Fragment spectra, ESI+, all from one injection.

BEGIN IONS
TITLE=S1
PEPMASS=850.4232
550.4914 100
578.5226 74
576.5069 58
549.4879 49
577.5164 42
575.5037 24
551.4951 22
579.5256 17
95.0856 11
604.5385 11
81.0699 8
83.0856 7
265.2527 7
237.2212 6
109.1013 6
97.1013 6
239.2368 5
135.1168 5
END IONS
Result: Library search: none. No formula scored well. By mass alone: 109.1013 C8H13+, 97.1013 C7H13+, 95.0856 C7H11+, 83.0856 C6H11+, 81.0699 C6H9+. The spectrum may be mixed. Retention 14.3 min. Collision energy 22.5.

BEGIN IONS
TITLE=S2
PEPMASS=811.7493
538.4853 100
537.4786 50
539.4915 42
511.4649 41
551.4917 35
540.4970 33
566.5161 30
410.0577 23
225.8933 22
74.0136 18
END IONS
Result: Best ion formula, uncertain: C49H99N2O6+. Confidence 0.56. Retention 14.0 min. Collision energy 22.5.
Annotated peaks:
566.5161: C35H68NO4+
540.4970: C33H66NO4+
538.4853: C33H64NO4+
Candidates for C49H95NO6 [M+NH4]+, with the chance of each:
38% CCCCCC(CCCCC)CCOC(=O)CCCCCCCC(CCCCCCCC(=O)OCCC(CCCCC)CCCCC)OC(=O)CCCN(C)C
62% something else

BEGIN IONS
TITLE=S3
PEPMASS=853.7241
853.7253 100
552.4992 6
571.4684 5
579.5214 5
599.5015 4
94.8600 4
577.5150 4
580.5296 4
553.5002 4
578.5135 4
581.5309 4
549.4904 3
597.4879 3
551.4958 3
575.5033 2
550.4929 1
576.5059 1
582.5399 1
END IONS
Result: The ion is C53H98NaO6+. This scan alone may not settle the call. Confidence 0.96. Retention 14.3 min. Collision energy 22.5.
Annotated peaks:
853.7253: precursor
597.4879: C37H66NaO4+
582.5399: C40H70O2+•
581.5309: C40H69O2+
577.5150: C35H70NaO4+
571.4684: C35H64NaO4+
553.5002: C38H65O2+
549.4904: C35H65O4+

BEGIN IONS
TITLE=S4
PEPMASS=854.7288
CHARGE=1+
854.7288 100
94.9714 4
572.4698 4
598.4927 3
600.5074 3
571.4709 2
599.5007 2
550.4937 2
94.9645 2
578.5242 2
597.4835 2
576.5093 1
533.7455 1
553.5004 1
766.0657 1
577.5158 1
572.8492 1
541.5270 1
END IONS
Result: The ion is C53H98NaO6+. What was isolated is the M+1 isotope of that ion. Confidence 0.96. Retention 14.3 min. Collision energy 22.5.

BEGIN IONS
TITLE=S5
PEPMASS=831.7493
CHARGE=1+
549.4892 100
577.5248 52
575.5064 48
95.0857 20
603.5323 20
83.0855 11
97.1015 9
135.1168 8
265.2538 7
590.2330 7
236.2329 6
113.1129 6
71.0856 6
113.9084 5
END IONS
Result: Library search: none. No formula scored well. By mass alone: 135.1168 C10H15+, 97.1015 C7H13+, 95.0857 C7H11+, 83.0855 C6H11+, 71.0856 C5H11+. Retention 14.2 min. Collision energy 22.5.

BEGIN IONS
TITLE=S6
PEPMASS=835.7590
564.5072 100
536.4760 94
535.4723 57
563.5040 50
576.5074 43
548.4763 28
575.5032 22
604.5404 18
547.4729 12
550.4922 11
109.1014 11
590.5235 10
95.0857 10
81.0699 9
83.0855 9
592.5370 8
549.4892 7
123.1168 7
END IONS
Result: The ion is C52H100NO6+. What was isolated is the M+1 isotope of that ion. Retention 14.0 min. Collision energy 22.5.

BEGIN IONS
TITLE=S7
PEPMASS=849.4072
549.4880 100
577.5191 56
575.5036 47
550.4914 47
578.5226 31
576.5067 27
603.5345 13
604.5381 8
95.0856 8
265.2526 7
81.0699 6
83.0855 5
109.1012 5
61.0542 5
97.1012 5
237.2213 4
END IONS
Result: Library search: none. No formula scored well. By mass alone: 109.1012 C8H13+, 95.0856 C7H11+, 83.0855 C6H11+, 81.0699 C6H9+. The spectrum may be mixed. Retention 14.2 min. Collision energy 22.5.

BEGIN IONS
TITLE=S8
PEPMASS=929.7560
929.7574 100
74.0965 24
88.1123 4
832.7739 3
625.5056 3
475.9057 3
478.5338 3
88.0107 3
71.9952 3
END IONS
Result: The ion is C59H102NaO6+. Another ion of the same compound would help confirm this. Retention 14.1 min. Collision energy 22.5.

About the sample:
Organism: Homo sapiens
Instrument: Thermo Q Exactive Orbitrap
Run details: treatment: untreated control; time: 24 h; method: Reversed phase; Acquity CSH C18 (100 x 2.1mm, 1.7um); strain: HepG2; material: HepG2 cells; variable: Control
Project: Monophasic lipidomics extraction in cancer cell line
